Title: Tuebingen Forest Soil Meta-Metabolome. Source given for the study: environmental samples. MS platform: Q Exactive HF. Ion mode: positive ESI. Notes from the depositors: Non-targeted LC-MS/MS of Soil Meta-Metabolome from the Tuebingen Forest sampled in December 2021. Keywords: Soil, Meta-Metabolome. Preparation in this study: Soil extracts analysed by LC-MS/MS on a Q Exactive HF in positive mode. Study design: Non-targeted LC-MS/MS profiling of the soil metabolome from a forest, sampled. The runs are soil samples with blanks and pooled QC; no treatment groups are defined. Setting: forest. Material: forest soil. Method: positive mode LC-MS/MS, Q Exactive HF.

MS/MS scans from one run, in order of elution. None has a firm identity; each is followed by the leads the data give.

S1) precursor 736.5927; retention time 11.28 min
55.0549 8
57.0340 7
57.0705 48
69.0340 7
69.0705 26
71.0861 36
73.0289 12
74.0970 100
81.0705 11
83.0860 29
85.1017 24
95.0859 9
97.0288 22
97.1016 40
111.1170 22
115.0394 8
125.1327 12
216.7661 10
By mass alone: 125.1327 C9H17+, 115.0394 C5H7O3+, 111.1170 C8H15+, 97.1016 C7H13+, 97.0288 C5H5O2+, 95.0859 C7H11+, 83.0860 C6H11+, 73.0289 C3H5O2+, 69.0340 C4H5O+. No formula scored well. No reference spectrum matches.

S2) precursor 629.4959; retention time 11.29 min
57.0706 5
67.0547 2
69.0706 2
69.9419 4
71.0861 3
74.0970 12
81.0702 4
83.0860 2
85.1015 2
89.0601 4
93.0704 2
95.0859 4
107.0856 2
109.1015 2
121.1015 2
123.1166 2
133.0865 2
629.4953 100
By mass alone: 109.1015 C8H13+, 107.0856 C8H11+, 95.0859 C7H11+, 93.0704 C7H9+, 89.0601 C4H9O2+, 85.1015 C6H13+, 83.0860 C6H11+, 81.0702 C6H9+, 74.0970 C4H12N+, 67.0547 C5H7+. No formula scored well. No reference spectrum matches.

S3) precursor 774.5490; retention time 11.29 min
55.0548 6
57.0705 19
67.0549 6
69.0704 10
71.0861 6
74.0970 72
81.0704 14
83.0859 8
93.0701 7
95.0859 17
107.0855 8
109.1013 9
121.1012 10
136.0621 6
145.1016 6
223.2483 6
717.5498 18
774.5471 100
By mass alone: 136.0621 C5H6N5+, 109.1013 C8H13+, 107.0855 C8H11+, 95.0859 C7H11+, 93.0701 C7H9+, 83.0859 C6H11+, 81.0704 C6H9+, 69.0704 C5H9+. No formula scored well. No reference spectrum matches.
